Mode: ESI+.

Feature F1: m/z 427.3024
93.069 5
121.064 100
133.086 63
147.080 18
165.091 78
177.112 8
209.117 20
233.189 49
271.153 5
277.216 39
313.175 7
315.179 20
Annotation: [M+H]+ of C24H42O6; best candidate, uncertain: CC(C)(C)CC(C)(C)c1ccc(OCCOCCOCCOCCOCCO)cc1. Likely class: Benzene and substituted derivatives. Eluted at 14.0 min.
Candidates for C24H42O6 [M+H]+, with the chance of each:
  CC(C)(C)CC(C)(C)c1ccc(OCCOCCOCCOCCOCCO)cc1 0.69
  CCCCCC(C)(C)c1ccc(OCCOCCOCCOCCOCCO)cc1 0.04
  other 0.27

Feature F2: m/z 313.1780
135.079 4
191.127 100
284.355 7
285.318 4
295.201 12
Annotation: Composition C20H25O3+; not identified further. This scan alone may not settle the call. Much of the strong signal is not assigned to this ion. Eluted at 13.9 min.

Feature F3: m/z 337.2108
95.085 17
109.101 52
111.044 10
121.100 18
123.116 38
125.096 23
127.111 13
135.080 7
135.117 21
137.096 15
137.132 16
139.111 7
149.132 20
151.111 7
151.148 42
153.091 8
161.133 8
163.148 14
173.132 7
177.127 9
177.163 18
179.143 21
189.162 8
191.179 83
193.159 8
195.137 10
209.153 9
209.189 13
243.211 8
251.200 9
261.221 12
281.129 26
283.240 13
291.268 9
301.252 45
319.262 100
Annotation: By mass alone: 151.148 C11H19+, 135.117 C10H15+, 125.096 C8H13O+, 123.116 C9H15+, 109.101 C8H13+. Eluted at 14.0 min.

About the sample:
Source: Homo sapiens
Mass spectrometer: LTQ Orbitrap Velos
Preparation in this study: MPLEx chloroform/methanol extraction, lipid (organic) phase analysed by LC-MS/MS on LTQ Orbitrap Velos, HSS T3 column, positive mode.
Treatment: mock infection
Time: 36 h
Method: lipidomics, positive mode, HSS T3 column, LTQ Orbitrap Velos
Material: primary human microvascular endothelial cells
Extract: MPLEx chloroform phase (lipids)
Project: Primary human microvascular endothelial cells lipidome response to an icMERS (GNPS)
Keywords: omics, lipidomics, MERS-CoV
